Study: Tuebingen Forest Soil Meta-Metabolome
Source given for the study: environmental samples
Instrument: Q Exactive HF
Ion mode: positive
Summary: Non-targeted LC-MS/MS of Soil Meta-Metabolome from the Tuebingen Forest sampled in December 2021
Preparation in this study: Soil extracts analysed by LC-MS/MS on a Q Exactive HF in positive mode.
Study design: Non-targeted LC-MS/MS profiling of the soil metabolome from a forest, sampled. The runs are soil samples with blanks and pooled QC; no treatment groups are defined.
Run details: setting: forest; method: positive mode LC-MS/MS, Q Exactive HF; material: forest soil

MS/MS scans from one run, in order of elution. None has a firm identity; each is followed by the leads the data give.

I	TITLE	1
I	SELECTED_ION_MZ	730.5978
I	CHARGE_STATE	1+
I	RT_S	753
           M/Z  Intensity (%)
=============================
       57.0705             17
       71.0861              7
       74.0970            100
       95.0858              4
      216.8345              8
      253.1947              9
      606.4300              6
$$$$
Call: Formula candidates: C45H80NO6+ 0.72. Assuming C45H80NO6+: peaks explained: 253.1947 C19H25+, 95.0858 C7H11+, 71.0861 C5H11+, 57.0705 C4H9+.

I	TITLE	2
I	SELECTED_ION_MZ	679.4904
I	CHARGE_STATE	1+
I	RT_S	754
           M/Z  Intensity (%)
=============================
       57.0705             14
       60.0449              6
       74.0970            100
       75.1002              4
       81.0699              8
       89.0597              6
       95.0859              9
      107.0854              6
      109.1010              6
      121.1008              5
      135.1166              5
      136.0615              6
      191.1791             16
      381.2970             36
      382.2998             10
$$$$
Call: By mass alone: 109.1010 C8H13+, 107.0854 C8H11+, 95.0859 C7H11+, 89.0597 C4H9O2+, 81.0699 C6H9+, 74.0970 C4H12N+, 60.0449 C2H6NO+.

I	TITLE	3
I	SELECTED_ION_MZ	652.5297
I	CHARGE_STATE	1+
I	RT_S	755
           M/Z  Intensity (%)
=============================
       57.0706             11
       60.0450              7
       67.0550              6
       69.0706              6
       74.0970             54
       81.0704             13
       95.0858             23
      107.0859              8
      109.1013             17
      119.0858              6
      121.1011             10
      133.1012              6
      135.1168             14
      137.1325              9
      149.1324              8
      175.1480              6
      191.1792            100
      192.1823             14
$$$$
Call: Best ion formula, uncertain: C42H70NO4+.
Peak formulas, by exact mass: 191.1792 C14H23+ | 175.1480 C13H19+ | 149.1324 C11H17+ | 137.1325 C10H17+ | 119.0858 C9H11+ | 109.1013 C8H13+ | 107.0859 C8H11+ | 95.0858 C7H11+ | 81.0704 C6H9+ | 74.0970 C4H12N+ | 69.0706 C5H9+ | 67.0550 C5H7+ | 60.0450 C2H6NO+ | 57.0706 C4H9+

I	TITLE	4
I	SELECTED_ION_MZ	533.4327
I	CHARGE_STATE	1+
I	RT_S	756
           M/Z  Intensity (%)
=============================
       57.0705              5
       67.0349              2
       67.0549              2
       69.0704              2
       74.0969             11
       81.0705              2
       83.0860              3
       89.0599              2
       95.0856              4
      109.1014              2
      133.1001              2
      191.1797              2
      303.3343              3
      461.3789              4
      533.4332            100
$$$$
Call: Best ion formula, uncertain: C32H62KO3+. Another ion of the same compound would help confirm this.
Peak formulas, by exact mass: 533.4332 precursor | 191.1797 C14H23+ | 109.1014 C8H13+ | 95.0856 C7H11+ | 83.0860 C6H11+ | 81.0705 C6H9+ | 69.0704 C5H9+ | 67.0549 C5H7+ | 57.0705 C4H9+

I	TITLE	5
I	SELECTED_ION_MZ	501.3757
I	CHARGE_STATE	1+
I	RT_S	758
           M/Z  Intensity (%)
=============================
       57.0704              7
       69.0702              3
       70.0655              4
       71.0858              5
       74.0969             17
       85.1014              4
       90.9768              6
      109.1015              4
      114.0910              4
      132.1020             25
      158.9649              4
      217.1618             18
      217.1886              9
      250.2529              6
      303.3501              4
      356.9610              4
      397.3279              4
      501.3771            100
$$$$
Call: By mass alone: 132.1020 C6H14NO2+, 109.1015 C8H13+, 85.1014 C6H13+, 74.0969 C4H12N+, 71.0858 C5H11+, 70.0655 C4H8N+, 69.0702 C5H9+, 57.0704 C4H9+. Often a marker: 70.0655 (proline immonium); isomers are possible.

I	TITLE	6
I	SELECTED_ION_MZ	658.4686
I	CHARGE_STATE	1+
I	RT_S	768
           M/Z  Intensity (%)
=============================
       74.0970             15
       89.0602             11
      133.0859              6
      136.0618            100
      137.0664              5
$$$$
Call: By mass alone: 136.0618 C5H6N5+, 89.0602 C4H9O2+, 74.0970 C4H12N+. Often a marker: 136.0618 (protonated adenine); isomers are possible.

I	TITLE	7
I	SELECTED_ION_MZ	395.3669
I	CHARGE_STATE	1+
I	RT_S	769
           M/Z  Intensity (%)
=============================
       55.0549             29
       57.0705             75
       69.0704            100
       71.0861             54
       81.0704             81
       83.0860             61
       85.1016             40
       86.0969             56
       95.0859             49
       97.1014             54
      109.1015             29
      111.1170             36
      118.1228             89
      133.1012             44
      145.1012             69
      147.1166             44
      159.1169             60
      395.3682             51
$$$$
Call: By mass alone: 118.1228 C6H16NO+, 111.1170 C8H15+, 109.1015 C8H13+, 97.1014 C7H13+, 95.0859 C7H11+, 86.0969 C5H12N+, 85.1016 C6H13+, 83.0860 C6H11+, 81.0704 C6H9+, 71.0861 C5H11+, 69.0704 C5H9+. Often a marker: 86.0969 (leucine or isoleucine immonium); isomers are possible.

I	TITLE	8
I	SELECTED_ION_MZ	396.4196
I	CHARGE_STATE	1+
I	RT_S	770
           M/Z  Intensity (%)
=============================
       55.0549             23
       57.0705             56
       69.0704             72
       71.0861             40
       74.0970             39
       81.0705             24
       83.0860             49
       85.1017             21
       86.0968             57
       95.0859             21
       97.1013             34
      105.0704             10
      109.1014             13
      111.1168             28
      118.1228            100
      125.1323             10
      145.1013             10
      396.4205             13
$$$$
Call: C26H54NO+; most likely C26H53NO as [M+H]+. No structure assigned.
Peak formulas, by exact mass: 396.4205 precursor | 125.1323 C9H17+ | 118.1228 C6H16NO+ | 111.1168 C8H15+ | 109.1014 C8H13+ | 97.1013 C7H13+ | 95.0859 C7H11+ | 86.0968 C5H12N+ | 85.1017 C6H13+ | 83.0860 C6H11+ | 81.0705 C6H9+ | 74.0970 C4H12N+ | 71.0861 C5H11+ | 69.0704 C5H9+ | 57.0705 C4H9+ | 55.0549 C4H7+

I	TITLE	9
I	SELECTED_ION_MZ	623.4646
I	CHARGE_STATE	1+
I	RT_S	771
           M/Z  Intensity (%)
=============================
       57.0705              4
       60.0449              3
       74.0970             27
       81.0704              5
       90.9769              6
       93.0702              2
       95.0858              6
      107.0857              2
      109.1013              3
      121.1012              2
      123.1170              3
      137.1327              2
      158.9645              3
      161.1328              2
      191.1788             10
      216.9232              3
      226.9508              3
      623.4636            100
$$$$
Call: By mass alone: 161.1328 C12H17+, 137.1327 C10H17+, 109.1013 C8H13+, 107.0857 C8H11+, 95.0858 C7H11+, 93.0702 C7H9+, 81.0704 C6H9+, 74.0970 C4H12N+, 60.0449 C2H6NO+.

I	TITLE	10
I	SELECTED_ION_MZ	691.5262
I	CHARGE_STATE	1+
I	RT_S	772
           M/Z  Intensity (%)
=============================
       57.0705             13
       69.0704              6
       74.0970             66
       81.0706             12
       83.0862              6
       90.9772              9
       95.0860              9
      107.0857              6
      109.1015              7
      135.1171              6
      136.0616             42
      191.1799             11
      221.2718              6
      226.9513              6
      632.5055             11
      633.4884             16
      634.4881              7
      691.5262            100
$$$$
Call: By mass alone: 136.0616 C5H6N5+, 109.1015 C8H13+, 107.0857 C8H11+, 95.0860 C7H11+, 74.0970 C4H12N+, 69.0704 C5H9+. Often a marker: 136.0616 (protonated adenine); isomers are possible.

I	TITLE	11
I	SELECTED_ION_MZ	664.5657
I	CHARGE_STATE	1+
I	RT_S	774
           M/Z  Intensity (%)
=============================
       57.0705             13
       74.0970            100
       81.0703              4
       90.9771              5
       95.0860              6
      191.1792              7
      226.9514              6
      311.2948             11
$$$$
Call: Formula candidates: C44H74NO3+ 0.69. Assuming C44H74NO3+: main product ions: 311.2948 C20H39O2+, 191.1792 C14H23+, 95.0860 C7H11+, 81.0703 C6H9+, 57.0705 C4H9+.

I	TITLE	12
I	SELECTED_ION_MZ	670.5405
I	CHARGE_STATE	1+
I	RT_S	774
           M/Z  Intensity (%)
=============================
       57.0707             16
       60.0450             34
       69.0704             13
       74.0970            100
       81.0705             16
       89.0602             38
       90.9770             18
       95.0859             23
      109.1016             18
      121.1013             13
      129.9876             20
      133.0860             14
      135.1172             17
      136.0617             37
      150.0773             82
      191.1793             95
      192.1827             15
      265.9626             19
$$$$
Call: Best ion formula, uncertain: C42H72NO5+.
Peak formulas, by exact mass: 191.1793 C14H23+ | 109.1016 C8H13+ | 95.0859 C7H11+ | 81.0705 C6H9+ | 69.0704 C5H9+ | 57.0707 C4H9+

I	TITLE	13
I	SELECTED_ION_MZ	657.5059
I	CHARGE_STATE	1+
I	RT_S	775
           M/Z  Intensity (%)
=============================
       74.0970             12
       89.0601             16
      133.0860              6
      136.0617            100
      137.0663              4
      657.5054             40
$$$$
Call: Best ion formula, uncertain: C37H65N6O4+.
Peak formulas, by exact mass: 657.5054 precursor | 136.0617 C5H6N5+ | 74.0970 C4H12N+

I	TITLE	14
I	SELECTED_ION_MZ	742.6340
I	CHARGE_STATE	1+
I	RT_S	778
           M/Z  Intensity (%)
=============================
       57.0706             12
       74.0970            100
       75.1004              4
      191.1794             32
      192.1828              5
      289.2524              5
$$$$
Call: Best ion formula, uncertain: C47H84NO5+.
Peak formulas, by exact mass: 289.2524 C20H33O+ | 191.1794 C14H23+ | 57.0706 C4H9+

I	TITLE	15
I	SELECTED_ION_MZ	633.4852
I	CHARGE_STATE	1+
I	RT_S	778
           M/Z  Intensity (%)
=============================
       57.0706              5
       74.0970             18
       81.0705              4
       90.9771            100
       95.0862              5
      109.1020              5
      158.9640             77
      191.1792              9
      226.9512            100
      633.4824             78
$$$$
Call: By mass alone: 95.0862 C7H11+, 74.0970 C4H12N+.

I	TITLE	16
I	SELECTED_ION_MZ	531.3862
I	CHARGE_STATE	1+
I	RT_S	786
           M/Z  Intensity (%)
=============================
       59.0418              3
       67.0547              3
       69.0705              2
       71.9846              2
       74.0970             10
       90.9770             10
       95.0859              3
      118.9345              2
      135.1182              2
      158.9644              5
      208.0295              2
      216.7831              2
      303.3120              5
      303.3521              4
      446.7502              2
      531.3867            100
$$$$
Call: The ion is C27H56NaO8+. Another ion of the same compound would help confirm this.

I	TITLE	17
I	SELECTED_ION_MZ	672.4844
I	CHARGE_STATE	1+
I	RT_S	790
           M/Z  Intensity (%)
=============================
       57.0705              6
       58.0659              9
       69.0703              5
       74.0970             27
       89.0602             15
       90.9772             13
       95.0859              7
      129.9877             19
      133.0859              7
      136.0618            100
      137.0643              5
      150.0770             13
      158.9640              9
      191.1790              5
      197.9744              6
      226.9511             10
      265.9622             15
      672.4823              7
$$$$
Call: By mass alone: 136.0618 C5H6N5+, 95.0859 C7H11+, 89.0602 C4H9O2+, 74.0970 C4H12N+, 69.0703 C5H9+. Often a marker: 136.0618 (protonated adenine), 89.0602 (polyethylene glycol unit); isomers are possible.

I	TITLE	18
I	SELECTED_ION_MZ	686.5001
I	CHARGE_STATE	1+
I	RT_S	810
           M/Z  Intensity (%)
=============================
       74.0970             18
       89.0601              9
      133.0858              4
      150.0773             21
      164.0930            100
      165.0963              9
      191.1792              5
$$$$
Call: By mass alone: 164.0930 C7H10N5+, 150.0773 C6H8N5+, 89.0601 C4H9O2+, 74.0970 C4H12N+.

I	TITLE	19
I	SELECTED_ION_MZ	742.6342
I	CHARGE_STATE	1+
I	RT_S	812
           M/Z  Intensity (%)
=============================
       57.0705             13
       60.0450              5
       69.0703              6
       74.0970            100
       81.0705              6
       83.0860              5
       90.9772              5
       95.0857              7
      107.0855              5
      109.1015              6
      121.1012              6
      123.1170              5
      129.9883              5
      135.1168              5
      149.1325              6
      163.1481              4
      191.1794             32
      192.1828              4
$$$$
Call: Best ion formula, uncertain: C47H84NO5+.
Peak formulas, by exact mass: 191.1794 C14H23+ | 163.1481 C12H19+ | 149.1325 C11H17+ | 109.1015 C8H13+ | 107.0855 C8H11+ | 95.0857 C7H11+ | 83.0860 C6H11+ | 81.0705 C6H9+ | 69.0703 C5H9+ | 57.0705 C4H9+

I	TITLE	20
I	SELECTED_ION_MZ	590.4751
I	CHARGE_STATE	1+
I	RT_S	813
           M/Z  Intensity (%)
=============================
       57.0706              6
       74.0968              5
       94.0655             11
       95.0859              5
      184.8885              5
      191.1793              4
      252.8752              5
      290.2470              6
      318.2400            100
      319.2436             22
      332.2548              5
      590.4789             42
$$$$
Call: By mass alone: 94.0655 C6H8N+, 74.0968 C4H12N+.

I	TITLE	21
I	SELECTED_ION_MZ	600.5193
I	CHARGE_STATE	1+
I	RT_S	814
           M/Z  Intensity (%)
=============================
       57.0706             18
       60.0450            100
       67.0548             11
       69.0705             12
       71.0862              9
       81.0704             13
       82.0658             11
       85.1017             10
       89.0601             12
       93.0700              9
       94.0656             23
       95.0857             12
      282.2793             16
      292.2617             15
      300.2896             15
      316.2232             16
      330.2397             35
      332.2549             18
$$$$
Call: By mass alone: 95.0857 C7H11+, 94.0656 C6H8N+, 93.0700 C7H9+, 89.0601 C4H9O2+, 85.1017 C6H13+, 81.0704 C6H9+.

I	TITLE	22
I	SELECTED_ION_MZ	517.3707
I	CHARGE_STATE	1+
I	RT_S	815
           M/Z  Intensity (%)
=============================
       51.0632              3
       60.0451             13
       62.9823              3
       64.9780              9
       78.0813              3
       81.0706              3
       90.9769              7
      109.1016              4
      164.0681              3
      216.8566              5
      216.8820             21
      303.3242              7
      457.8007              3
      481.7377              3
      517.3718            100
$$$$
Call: The ion is C26H54NaO8+. Another ion of the same compound would help confirm this.

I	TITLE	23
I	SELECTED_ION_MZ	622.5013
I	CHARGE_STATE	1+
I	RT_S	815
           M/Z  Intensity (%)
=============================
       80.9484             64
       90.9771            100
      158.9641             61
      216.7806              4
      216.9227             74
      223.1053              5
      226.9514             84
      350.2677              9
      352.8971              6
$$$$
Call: Likely inorganic or metal-containing ion.

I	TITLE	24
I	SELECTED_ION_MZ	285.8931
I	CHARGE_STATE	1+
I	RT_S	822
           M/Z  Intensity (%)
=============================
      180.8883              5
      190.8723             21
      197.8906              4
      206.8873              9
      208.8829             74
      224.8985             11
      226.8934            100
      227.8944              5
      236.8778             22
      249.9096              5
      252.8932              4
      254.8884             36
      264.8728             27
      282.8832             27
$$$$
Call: Likely inorganic or metal-containing ion.

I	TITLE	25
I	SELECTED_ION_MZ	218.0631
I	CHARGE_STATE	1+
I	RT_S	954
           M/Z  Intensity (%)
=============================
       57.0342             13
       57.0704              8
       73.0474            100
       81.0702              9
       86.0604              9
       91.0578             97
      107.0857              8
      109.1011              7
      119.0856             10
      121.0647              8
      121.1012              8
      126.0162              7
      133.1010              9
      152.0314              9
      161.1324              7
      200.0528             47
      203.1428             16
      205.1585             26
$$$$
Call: The ion is C6H13NNaO6+. Another ion of the same compound would help confirm this. Some main peaks are unassigned, so the spectrum may be mixed.

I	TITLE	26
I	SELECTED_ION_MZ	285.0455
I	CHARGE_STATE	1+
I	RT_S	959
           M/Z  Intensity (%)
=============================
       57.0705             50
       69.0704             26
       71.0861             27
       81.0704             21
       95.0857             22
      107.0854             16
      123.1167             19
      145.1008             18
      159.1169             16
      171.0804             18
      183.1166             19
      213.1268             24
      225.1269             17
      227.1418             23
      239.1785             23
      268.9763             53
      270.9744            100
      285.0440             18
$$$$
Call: By mass alone: 81.0704 C6H9+, 69.0704 C5H9+.
